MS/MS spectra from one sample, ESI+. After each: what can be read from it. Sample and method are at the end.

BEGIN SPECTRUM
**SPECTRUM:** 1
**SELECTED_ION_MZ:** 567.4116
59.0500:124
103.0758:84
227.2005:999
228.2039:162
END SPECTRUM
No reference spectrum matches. No confident formula. Low-mass fragments fit 103.0758 C5H11O2+, 59.0500 C3H7O+. Observed at 1815 s.

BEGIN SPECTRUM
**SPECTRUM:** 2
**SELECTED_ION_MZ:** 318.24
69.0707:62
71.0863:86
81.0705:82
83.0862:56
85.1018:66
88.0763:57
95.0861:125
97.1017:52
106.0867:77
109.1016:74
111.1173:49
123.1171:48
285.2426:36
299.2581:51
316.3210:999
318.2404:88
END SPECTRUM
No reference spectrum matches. No confident formula. Low-mass fragments fit 109.1016 C8H13+, 106.0867 C4H12NO2+, 97.1017 C7H13+, 95.0861 C7H11+, 88.0763 C4H10NO+, 85.1018 C6H13+, 83.0862 C6H11+, 81.0705 C6H9+, 71.0863 C5H11+, 69.0707 C5H9+. Observed at 1813 s.

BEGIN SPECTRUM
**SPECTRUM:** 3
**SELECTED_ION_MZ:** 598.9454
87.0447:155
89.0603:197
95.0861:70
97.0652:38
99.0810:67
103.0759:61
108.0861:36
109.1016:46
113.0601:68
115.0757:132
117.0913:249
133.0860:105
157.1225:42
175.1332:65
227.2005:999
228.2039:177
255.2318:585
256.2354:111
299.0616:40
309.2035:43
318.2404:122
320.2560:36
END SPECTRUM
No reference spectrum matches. No confident formula. Low-mass fragments fit 117.0913 C6H13O2+, 115.0757 C6H11O2+, 113.0601 C6H9O2+, 103.0759 C5H11O2+, 99.0810 C6H11O+, 95.0861 C7H11+, 89.0603 C4H9O2+, 87.0447 C4H7O2+. Commonly read as 89.0603 (polyethylene glycol unit), though other structures fit. Observed at 1815 s.

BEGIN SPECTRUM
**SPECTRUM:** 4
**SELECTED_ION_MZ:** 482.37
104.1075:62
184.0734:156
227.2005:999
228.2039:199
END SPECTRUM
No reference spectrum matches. No confident formula. Low-mass fragments fit 104.1075 C5H14NO+. Observed at 1813 s.

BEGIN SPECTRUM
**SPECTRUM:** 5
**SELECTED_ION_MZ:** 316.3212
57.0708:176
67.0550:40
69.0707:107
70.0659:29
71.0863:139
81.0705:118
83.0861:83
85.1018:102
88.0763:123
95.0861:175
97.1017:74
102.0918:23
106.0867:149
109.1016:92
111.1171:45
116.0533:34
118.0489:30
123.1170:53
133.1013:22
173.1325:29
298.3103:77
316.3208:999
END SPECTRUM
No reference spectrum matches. No confident formula. Low-mass fragments fit 111.1171 C8H15+, 109.1016 C8H13+, 106.0867 C4H12NO2+, 102.0918 C5H12NO+, 97.1017 C7H13+, 95.0861 C7H11+, 88.0763 C4H10NO+, 85.1018 C6H13+, 83.0861 C6H11+, 81.0705 C6H9+, 71.0863 C5H11+, 70.0659 C4H8N+, 69.0707 C5H9+, 67.0550 C5H7+. Commonly read as 70.0659 (proline immonium), though other structures fit. Observed at 1816 s.

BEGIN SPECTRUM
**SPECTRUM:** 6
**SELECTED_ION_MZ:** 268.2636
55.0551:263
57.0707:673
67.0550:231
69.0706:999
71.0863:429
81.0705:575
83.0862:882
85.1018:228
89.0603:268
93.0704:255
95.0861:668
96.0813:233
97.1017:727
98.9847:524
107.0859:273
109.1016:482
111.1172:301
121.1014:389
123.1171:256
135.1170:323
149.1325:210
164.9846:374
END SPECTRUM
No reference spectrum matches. No confident formula. Low-mass fragments fit 123.1171 C9H15+, 111.1172 C8H15+, 109.1016 C8H13+, 97.1017 C7H13+, 96.0813 C6H10N+, 95.0861 C7H11+, 85.1018 C6H13+, 83.0862 C6H11+, 81.0705 C6H9+, 71.0863 C5H11+, 69.0706 C5H9+, 67.0550 C5H7+. Observed at 1810 s.

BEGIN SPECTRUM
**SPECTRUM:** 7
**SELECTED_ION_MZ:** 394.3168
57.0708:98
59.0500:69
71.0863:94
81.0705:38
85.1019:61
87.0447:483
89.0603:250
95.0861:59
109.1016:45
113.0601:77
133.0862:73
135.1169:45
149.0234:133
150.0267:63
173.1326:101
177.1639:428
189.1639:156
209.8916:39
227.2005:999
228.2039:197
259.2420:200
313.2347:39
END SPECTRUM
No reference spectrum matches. No confident formula. Low-mass fragments fit 173.1326 C13H17+, 113.0601 C6H9O2+, 95.0861 C7H11+, 89.0603 C4H9O2+, 87.0447 C4H7O2+, 85.1019 C6H13+, 71.0863 C5H11+, 59.0500 C3H7O+. Commonly read as 89.0603 (polyethylene glycol unit), though other structures fit. Observed at 1813 s.

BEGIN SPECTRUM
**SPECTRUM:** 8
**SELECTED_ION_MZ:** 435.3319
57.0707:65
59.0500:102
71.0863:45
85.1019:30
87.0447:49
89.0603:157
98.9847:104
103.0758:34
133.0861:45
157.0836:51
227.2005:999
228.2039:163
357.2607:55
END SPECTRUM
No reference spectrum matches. No confident formula. Low-mass fragments fit 89.0603 C4H9O2+, 59.0500 C3H7O+, 57.0707 C4H9+. Commonly read as 89.0603 (polyethylene glycol unit), though other structures fit. Observed at 1809 s.

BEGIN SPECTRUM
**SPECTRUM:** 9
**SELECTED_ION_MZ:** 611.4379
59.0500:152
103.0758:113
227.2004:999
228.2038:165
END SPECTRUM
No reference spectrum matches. No confident formula. Low-mass fragments fit 103.0758 C5H11O2+, 59.0500 C3H7O+. Observed at 1815 s.

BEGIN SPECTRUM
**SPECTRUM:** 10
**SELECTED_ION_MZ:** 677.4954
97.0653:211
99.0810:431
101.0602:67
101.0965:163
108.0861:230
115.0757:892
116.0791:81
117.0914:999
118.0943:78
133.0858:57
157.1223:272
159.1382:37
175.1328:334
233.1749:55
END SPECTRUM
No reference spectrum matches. No confident formula. Low-mass fragments fit 117.0914 C6H13O2+, 115.0757 C6H11O2+, 101.0965 C6H13O+, 101.0602 C5H9O2+, 99.0810 C6H11O+, 97.0653 C6H9O+. Observed at 1815 s.

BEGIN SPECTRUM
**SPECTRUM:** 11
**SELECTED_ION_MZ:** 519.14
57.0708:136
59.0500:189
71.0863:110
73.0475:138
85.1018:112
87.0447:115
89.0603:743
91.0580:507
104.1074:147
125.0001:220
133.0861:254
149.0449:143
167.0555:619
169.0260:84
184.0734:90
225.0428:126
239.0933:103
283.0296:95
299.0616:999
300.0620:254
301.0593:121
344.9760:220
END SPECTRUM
Likely siloxane background ion. Observed at 1809 s.

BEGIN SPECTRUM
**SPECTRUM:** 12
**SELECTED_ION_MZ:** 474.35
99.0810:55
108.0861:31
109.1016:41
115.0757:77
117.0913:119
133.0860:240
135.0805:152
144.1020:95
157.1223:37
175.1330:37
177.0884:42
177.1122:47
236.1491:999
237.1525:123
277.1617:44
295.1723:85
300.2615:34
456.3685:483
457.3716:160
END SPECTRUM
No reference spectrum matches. No confident formula. Low-mass fragments fit 117.0913 C6H13O2+, 115.0757 C6H11O2+, 99.0810 C6H11O+. Observed at 1811 s.

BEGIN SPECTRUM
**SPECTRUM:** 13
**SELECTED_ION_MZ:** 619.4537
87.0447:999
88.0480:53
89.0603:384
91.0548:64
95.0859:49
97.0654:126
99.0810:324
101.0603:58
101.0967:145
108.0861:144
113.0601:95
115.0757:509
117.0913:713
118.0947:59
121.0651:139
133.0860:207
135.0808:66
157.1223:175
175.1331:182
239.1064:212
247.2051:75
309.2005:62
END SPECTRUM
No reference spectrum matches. No confident formula. Low-mass fragments fit 135.0808 C9H11O+, 121.0651 C8H9O+, 117.0913 C6H13O2+, 115.0757 C6H11O2+, 113.0601 C6H9O2+, 101.0967 C6H13O+, 101.0603 C5H9O2+, 99.0810 C6H11O+, 97.0654 C6H9O+, 91.0548 C7H7+, 89.0603 C4H9O2+, 87.0447 C4H7O2+. Commonly read as 89.0603 (polyethylene glycol unit), though other structures fit. Observed at 1816 s.

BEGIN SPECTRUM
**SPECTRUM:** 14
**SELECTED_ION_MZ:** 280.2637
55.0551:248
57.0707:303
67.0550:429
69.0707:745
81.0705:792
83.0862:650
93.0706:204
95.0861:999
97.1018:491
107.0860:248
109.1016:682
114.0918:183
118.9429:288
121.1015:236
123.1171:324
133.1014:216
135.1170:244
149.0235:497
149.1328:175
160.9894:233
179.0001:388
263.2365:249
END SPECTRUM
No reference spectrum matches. No confident formula. Low-mass fragments fit 149.1328 C11H17+, 135.1170 C10H15+, 123.1171 C9H15+, 121.1015 C9H13+, 114.0918 C6H12NO+, 109.1016 C8H13+, 107.0860 C8H11+, 97.1018 C7H13+, 95.0861 C7H11+, 93.0706 C7H9+, 83.0862 C6H11+, 81.0705 C6H9+, 69.0707 C5H9+, 67.0550 C5H7+. Observed at 1814 s.

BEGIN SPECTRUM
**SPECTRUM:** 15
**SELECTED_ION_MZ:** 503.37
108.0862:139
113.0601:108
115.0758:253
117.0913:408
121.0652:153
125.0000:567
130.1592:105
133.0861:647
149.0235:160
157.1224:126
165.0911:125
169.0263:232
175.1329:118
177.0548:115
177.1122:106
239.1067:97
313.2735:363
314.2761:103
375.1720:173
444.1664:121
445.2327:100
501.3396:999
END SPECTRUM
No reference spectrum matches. No confident formula. Low-mass fragments fit 130.1592 C8H20N+, 121.0652 C8H9O+, 117.0913 C6H13O2+, 115.0758 C6H11O2+, 113.0601 C6H9O2+. Observed at 1815 s.

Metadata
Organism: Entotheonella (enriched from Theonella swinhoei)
Acquired on: Q Exactive
Study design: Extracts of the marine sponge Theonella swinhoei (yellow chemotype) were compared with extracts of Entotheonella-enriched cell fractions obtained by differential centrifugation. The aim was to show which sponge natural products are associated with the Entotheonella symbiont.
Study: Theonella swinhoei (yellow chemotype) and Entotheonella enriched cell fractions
